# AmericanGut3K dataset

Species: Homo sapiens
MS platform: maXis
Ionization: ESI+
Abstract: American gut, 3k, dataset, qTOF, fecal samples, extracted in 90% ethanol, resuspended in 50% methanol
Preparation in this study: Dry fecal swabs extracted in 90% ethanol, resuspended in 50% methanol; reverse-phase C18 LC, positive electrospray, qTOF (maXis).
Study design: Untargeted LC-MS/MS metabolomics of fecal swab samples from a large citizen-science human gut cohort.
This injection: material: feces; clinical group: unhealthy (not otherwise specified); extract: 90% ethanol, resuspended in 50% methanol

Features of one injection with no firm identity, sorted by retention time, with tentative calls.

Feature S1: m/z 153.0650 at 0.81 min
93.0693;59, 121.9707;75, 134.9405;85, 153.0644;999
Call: Ion formula probably C7H9N2O2+. A better scan would help confirm this.

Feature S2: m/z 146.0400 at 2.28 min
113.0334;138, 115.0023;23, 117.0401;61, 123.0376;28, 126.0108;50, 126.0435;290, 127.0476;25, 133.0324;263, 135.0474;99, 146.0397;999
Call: No formula scored well. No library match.

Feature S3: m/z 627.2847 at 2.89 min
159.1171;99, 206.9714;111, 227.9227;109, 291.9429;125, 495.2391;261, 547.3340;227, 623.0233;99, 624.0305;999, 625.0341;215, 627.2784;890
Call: Neutral losses: C5H8O4 to 495.2391. By mass alone: 159.1171 C12H15+. No formula scored well. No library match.

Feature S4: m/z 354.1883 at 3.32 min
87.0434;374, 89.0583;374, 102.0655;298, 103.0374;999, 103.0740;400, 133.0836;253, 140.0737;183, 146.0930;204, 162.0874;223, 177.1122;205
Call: By mass alone: 102.0655 C3H8N3O+, 87.0434 C4H7O2+. No formula scored well. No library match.

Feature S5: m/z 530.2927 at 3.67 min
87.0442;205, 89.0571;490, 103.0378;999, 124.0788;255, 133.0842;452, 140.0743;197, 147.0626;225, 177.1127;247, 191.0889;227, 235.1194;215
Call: By mass alone: 103.0378 C4H7O3+, 87.0442 C4H7O2+. No formula scored well. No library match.

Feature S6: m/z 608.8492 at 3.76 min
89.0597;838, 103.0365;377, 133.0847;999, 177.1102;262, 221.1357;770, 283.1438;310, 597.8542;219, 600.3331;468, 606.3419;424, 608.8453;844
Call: By mass alone: 89.0597 C4H9O2+. No formula scored well. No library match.

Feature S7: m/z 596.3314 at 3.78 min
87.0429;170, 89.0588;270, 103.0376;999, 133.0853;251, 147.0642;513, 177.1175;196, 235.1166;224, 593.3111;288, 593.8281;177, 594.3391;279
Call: By mass alone: 89.0588 C4H9O2+, 87.0429 C4H7O2+. No formula scored well. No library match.

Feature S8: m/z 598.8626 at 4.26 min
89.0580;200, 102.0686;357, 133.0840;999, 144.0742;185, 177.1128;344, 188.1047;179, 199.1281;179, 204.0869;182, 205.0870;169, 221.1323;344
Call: No formula scored well. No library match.

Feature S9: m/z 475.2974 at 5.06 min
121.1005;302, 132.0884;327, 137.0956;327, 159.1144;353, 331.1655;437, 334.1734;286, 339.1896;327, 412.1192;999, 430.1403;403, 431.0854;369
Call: By mass alone: 121.1005 C9H13+. No formula scored well. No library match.

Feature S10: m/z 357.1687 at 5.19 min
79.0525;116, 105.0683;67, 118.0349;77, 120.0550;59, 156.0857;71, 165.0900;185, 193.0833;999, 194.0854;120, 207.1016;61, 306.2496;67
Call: Ion formula C21H25O5+; adduct and structure open. Much of the strong signal is not assigned to this ion.

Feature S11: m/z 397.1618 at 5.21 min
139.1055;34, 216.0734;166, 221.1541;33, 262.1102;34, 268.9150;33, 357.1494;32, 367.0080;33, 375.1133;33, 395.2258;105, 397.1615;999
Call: Ion formula probably C21H26NaO6+.

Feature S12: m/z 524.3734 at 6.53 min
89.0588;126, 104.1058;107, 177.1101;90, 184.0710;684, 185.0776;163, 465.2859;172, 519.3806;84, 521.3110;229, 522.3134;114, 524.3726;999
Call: Ion formula C26H55NO7P+; adduct and structure open. A better scan would help confirm this.

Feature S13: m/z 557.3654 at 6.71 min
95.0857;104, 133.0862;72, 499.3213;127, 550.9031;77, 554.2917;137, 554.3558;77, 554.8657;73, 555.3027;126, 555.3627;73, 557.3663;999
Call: By mass alone: 133.0862 C6H13O3+, 95.0857 C7H11+. No formula scored well. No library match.

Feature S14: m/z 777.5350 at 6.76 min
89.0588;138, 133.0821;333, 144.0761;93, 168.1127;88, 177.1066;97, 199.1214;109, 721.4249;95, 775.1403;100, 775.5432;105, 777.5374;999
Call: By mass alone: 144.0761 C5H10N3O2+, 89.0588 C4H9O2+. No formula scored well. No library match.

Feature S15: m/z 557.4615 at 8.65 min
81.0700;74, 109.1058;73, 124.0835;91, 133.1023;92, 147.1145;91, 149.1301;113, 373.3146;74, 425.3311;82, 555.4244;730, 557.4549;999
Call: By mass alone: 81.0700 C6H9+. No formula scored well. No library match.
